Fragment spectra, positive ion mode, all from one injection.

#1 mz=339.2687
INTENSE (>30%)	95.0857 [C7H11+] / 299.1251 / 339.2692 [C24H35O+ (precursor)]
MODERATE (10-30%)	93.0702 [C7H9+] / 107.0857 [C8H11+] / 121.1015 [C9H13+] / 145.1014 [C11H13+ (C13H22O lost)] / 159.1170 [C12H15+ (C12H20O lost)] / 199.1477 [C15H19+ (C9H16O lost)] / 201.1638 [C15H21+ (C9H14O lost)] / 321.2209 / 321.2582 [C24H33+ (H2O lost)]
FAINT (<10%)	81.0703 [C6H9+] / 109.1014 [C8H13+] / 135.1172 [C10H15+] / 157.1015 [C12H13+ (C12H22O lost)] / 185.1327 [C14H17+ (C10H18O lost)] / 293.2280
What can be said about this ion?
Ion formula C24H35O+; adduct and structure open. This scan alone may not settle the call. Elutes at 302 s.
Candidates for C24H38O3 [M+H-2H2O]+, with the chance of each: 0.06 CC(CCC=O)C1CCC2C3C(=O)CC4CC(O)CCC4(C)C3CCC12C | 0.03 CC(CCC=O)C1CCC2C3CCC4CC(O)CCC4(C)C3CC(=O)C12C | 0.03 CC(CCC(=O)O)C1CCC2C3C(=O)CC4CCCCC4(C)C3CCC12C | 0.88 something else

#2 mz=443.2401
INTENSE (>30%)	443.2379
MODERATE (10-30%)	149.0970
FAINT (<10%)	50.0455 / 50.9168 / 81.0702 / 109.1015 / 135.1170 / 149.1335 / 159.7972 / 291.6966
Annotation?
Small ions: 135.1170 C10H15+, 109.1015 C8H13+, 81.0702 C6H9+. No confident formula. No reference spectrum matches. Elutes at 304 s.

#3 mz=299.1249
INTENSE (>30%)	299.1252 [C16H20NaO4+ (precursor)]
FAINT (<10%)	95.0856 [C7H11+] / 107.0856 [C8H11+ (C8H9NaO4 lost)] / 109.1018 [C8H13+ (C8H7NaO4 lost)] / 119.0860 [C9H11+ (C7H9NaO4 lost)] / 121.1013 [C9H13+ (C7H7NaO4 lost)] / 131.0860 [C10H11+ (C6H9NaO4 lost)] / 145.1014 [C11H13+ (C5H7NaO4 lost)] / 147.1171 [C11H15+ (C5H5NaO4 lost)] / 155.0855 [C12H11+ (C4H9NaO4 lost)] / 159.1169 [C12H15+ (C4H5NaO4 lost)] / 165.0914 [C10H13O2+ (C6H7NaO2 lost)] / 179.0331 [C9H7O4+ (C7H13Na lost)] / 183.1174 [C14H15+ (C2H5NaO4 lost)] / 197.1325 [C15H17+ (CH3NaO4 lost)] / 211.1478 / 253.1957 / 281.2237
What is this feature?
Ion formula C16H20NaO4+; adduct and structure open. Another ion of the same compound would help confirm this. Elutes at 304 s.

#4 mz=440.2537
INTENSE (>30%)	287.1754 [C17H23N2O2+ (C8H11NO2 lost)] / 315.1700 [C18H23N2O3+ (C7H11NO lost)]
MODERATE (10-30%)	136.1127 [C9H14N+] / 149.0966 [C10H13O+] / 152.0714 [C8H10NO2+]
FAINT (<10%)	70.0656 [C4H8N+] / 81.0703 [C6H9+] / 95.0855 / 102.9053 / 107.0860 [C8H11+] / 109.1018 [C8H13+] / 119.0862 [C9H11+] / 121.1014 [C9H13+] / 122.0962 [C8H12N+] / 167.8404 / 194.0814 [C10H12NO3+] / 269.1661 [C17H21N2O+ (C8H13NO3 lost)] / 348.9302
Identity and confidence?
Tentative composition C25H34N3O4+. This spectrum alone may not be enough to confirm it. Elutes at 305 s.

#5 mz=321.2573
INTENSE (>30%)	321.2580 [C24H33+ (precursor)]
MODERATE (10-30%)	159.1170 [C12H15+ (C12H18 lost)]
FAINT (<10%)	81.0700 [C6H9+] / 93.0699 [C7H9+] / 95.0856 [C7H11+] / 105.0699 [C8H9+] / 107.0857 [C8H11+] / 109.1011 [C8H13+] / 121.1010 [C9H13+] / 145.1010 [C11H13+ (C13H20 lost)] / 149.1328 [C11H17+ (C13H16 lost)] / 173.1327 [C13H17+ (C11H16 lost)] / 211.1480 [C16H19+ (C8H14 lost)] / 213.1647 [C16H21+ (C8H12 lost)] / 225.1638 [C17H21+ (C7H12 lost)] / 257.2267 [C19H29+ (C5H4 lost)] / 265.1951 [C20H25+ (C4H8 lost)] / 279.2104 [C21H27+ (C3H6 lost)]
Identity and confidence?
Tentative composition C24H33+. This scan alone may not settle the call. Elutes at 307 s.
Candidates for C24H36O2 [M+H-2H2O]+, with the chance of each: 0.26 CC12CCC(O)CC1=CC(O)C1C2CCC2(C)C(C3=CCCC3)CCC12 | 0.05 CC#CC(C)(O)C1CCC2C3CC=C4CC(O)CCC4(C)C3CCC21C | 0.05 CC12CCC(C3=CCCC3)CC1=CC(O)C1C2CCC2(C)C(O)CCC12 | 0.03 C=CCC1(O)CC2C3CC=C4CC(O)CCC4(C)C3CCC2(C)C1=CC | 0.61 something else

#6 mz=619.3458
INTENSE (>30%)	202.0839 [C10H13NNaO2+] / 315.1676
MODERATE (10-30%)	148.0733 [C7H11NNaO+] / 316.1711 / 327.1679
FAINT (<10%)	184.0732 / 203.0873 / 313.1521 / 314.1547 / 328.1707 / 619.3465 [C33H48N4NaO6+ (precursor)]
Which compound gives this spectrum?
Likely Stercobilinogen, CCC1C(=O)NC(Cc2[nH]c(Cc3[nH]c(CC4NC(=O)C(C)C4CC)c(C)c3CCC(=O)O)c(CCC(=O)O)c2C)C1C (C33H48N4O6, [M+Na]+). Elutes at 307 s.
Candidates for C33H48N4O6 [M+Na]+, with the chance of each: 0.77 Stercobilinogen, CCC1C(=O)NC(Cc2[nH]c(Cc3[nH]c(CC4NC(=O)C(C)C4CC)c(C)c3CCC(=O)O)c(CCC(=O)O)c2C)C1C | 0.23 something else

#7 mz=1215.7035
INTENSE (>30%)	202.0840 / 315.1675
MODERATE (10-30%)	148.0732 [C7H11NNaO+] / 327.1685 / 619.3483
FAINT (<10%)	91.9095 / 91.9149 / 184.0735 / 203.0867 / 279.8374 / 283.1768 / 316.1717 / 362.0050 / 362.9679 / 620.3491 / 697.9413 / 843.6260 / 947.5165
Annotation?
Tentative composition C66H96N8NaO12+. Class: Tetrapyrroles and derivatives. Elutes at 311 s.
Candidates for C33H48N4O6 [2M+Na]+, with the chance of each: 0.30 Stercobilinogen, CCC1C(=O)NC(Cc2[nH]c(Cc3[nH]c(CC4NC(=O)C(C)C4CC)c(C)c3CCC(=O)O)c(CCC(=O)O)c2C)C1C | 0.70 something else

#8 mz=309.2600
INTENSE (>30%)	309.2575 [C23H33+ (precursor)]
MODERATE (10-30%)	145.1015 [C11H13+ (C12H20 lost)] / 149.1328 [C11H17+ (C12H16 lost)] / 161.1326 [C12H17+ (C11H16 lost)] / 199.1482 [C15H19+ (C8H14 lost)] / 213.1647 [C16H21+ (C7H12 lost)]
FAINT (<10%)	81.0702 [C6H9+] / 95.0856 [C7H11+] / 105.0698 [C8H9+] / 107.0857 [C8H11+] / 119.0856 [C9H11+ (C14H22 lost)] / 121.1014 [C9H13+ (C14H20 lost)] / 135.1170 [C10H15+ (C13H18 lost)] / 147.1170 [C11H15+ (C12H18 lost)] / 159.1168 [C12H15+ (C11H18 lost)] / 201.1640 [C15H21+ (C8H12 lost)] / 215.1795 [C16H23+ (C7H10 lost)] / 227.1796 [C17H23+ (C6H10 lost)]
Which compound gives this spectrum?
Tentative composition C23H33+. Elutes at 312 s.

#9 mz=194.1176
INTENSE (>30%)	135.0441 [C8H7O2+ (C3H9N lost)] / 194.1177 [C11H16NO2+ (precursor)]
MODERATE (10-30%)	58.0657 [C3H8N+ (C8H8O2 lost)] / 71.9522
FAINT (<10%)	81.0701 [C6H9+ (C5H7NO2 lost)] / 93.0701 / 95.0858 / 105.0699 / 107.0490 / 107.0855 / 111.9686 / 112.9784 / 121.1011 / 130.9889 / 133.1011 / 135.1170 [C10H15+ (CHNO2 lost)] / 136.0475 / 147.1164
Identity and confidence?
Likely formula C11H16NO2 ([M]+, ion C11H16NO2+). Elutes at 312 s.
Candidates for C11H16NO2 [M]+, with the chance of each: 0.48 (4-carboxyphenyl)methyl-trimethylazanium, C[N+](C)(C)Cc1ccc(C(=O)O)cc1 | 0.03 (3-carboxyphenyl)methyl-trimethylazanium, C[N+](C)(C)Cc1cccc(C(=O)O)c1 | 0.49 something else

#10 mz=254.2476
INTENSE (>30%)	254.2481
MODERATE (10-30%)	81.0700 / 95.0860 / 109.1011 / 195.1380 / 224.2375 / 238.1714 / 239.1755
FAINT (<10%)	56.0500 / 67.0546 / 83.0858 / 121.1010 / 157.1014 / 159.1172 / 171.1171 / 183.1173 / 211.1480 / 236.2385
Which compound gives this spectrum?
Ion formula C16H32NO+; adduct and structure open. Elutes at 315 s.

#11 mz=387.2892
INTENSE (>30%)	115.0754 [C6H11O2+] / 147.1169 [C11H15+] / 159.1171 [C12H15+] / 161.1326 [C12H17+] / 337.2526 [C24H33O+ (CH6O2 lost)] / 369.2791 [C25H37O2+ (H2O lost)] / 387.2896 [C25H39O3+ (precursor)]
MODERATE (10-30%)	81.0711 / 95.0867 / 119.0855 [C9H11+] / 121.1012 [C9H13+] / 133.1012 [C10H13+] / 135.1168 [C10H15+] / 145.1012 [C11H13+] / 149.1326 [C11H17+] / 173.1326 [C13H17+] / 175.1482 [C13H19+] / 213.1641 [C16H21+ (C9H18O3 lost)]
What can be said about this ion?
[M+H-2H2O]+ of C25H42O5; probably COC(=O)CCC(C)C1CCC2C3C(O)C(O)C4CC(O)CCC4(C)C3CCC12C or a near isomer. Class: Steroids and steroid derivatives. Elutes at 315 s.
Candidates, with the chance of each: 0.13 COC(=O)CCC(C)C1CCC2C3C(O)C(O)C4CC(O)CCC4(C)C3CCC12C as [M+H-2H2O]+ | 0.08 COC(=O)CCC(C)C1CCC2C3C(O)CC4(O)CC(O)CCC4(C)C3CCC12C as [M+H-2H2O]+ | 0.04 COC(=O)CCC(C)C1CCC2C3CC(=O)C4CC(O)CCC4(C)C3CCC12C as [M+H-H2O]+ | 0.75 something else

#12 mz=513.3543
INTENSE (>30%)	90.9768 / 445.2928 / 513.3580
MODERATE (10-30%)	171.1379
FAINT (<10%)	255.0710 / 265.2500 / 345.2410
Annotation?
Tentative composition C30H50NaO5+. This scan alone may not settle the call. Elutes at 316 s.

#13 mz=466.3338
INTENSE (>30%)	75.0266 [C3H7S+]
MODERATE (10-30%)	70.0655 [C4H8N+] / 92.0530 [C3H10NS+] / 430.3142 [C27H44NOS+ (2 H2O lost)]
FAINT (<10%)	85.0651 / 95.0856 / 107.0858 [C8H11+] / 109.1015 / 121.1011 / 131.0863 / 133.1013 / 145.1017 / 159.1168 [C12H15+] / 169.1017 / 175.1480 [C13H19+] / 317.0784 / 321.2576 / 339.2701
What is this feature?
Tentatively CSCCNC(=O)CCC(C)C1CCC2C3C(O)CC4CC(O)CCC4(C)C3CCC12C or a related isomer (C27H47NO3S, [M+H]+). Class: Steroids and steroid derivatives. Elutes at 317 s.
Candidates for C27H47NO3S [M+H]+, with the chance of each: 0.20 CSCCNC(=O)CCC(C)C1CCC2C3C(O)CC4CC(O)CCC4(C)C3CCC12C | 0.08 CSCCNC(=O)CCC(C)C1CCC2C3CCC4CC(O)CCC4(C)C3CC(O)C12C | 0.05 CSCCNC(=O)CCC(C)C1CCC2C3CC(O)C4CC(O)CCC4(C)C3CCC12C (in silico) | 0.67 something else

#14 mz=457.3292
INTENSE (>30%)	415.2829 [C24H40NaO4+ (C3H6 lost)] / 416.2862 / 457.3291 [C27H46NaO4+ (precursor)]
MODERATE (10-30%)	149.0961 [C10H13O+]
FAINT (<10%)	81.0704 [C6H9+] / 87.9622 / 95.0856 [C7H11+] / 107.0855 [C8H11+] / 109.1017 [C8H13+] / 121.1006 [C9H13+] / 127.0676 / 135.1179 [C10H15+] / 159.1172 [C12H15+] / 433.2569
Which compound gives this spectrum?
Tentative composition C27H46NaO4+. Elutes at 318 s.
Candidates for C27H46O4 [M+Na]+, with the chance of each: 0.04 CC(C)OC1CC2CC(O)CCC2(C)C2CCC3(C)C(C(C)CCC(=O)O)CCC3C12 | 0.03 CC(C)OC(=O)CCC(C)C1CCC2C3C(O)CC4CC(O)CCC4(C)C3CCC12C | 0.03 CC(C)OC(=O)CCC(C)C1CCC2C3CCC4CC(O)CCC4(C)C3CC(O)C12C (in silico) | 0.90 something else

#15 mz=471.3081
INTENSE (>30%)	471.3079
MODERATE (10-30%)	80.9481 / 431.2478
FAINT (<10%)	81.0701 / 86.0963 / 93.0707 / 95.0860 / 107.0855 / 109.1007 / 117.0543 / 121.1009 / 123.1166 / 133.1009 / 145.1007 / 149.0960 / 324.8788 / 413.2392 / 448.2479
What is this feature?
Small ions: 149.0960 C10H13O+, 145.1007 C11H13+, 133.1009 C10H13+, 123.1166 C9H15+, 121.1009 C9H13+, 117.0543 C5H9O3+, 109.1007 C8H13+, 107.0855 C8H11+, 95.0860 C7H11+, 86.0963 C5H12N+, 81.0701 C6H9+. Possible markers: 86.0963 (leucine or isoleucine immonium). No confident formula. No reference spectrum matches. Elutes at 319 s.

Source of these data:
Species: Rattus norvegicus
MS platform: Q Exactive
Study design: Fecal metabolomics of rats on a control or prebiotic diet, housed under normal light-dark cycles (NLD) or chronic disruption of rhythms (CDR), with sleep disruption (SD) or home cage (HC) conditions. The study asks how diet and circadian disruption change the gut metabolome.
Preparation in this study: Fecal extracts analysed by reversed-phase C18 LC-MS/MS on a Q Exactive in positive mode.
Setting: normal light-dark cycle
Material: feces
Treatment: prebiotic diet
Data set: ONR Primary - Rat - fecal
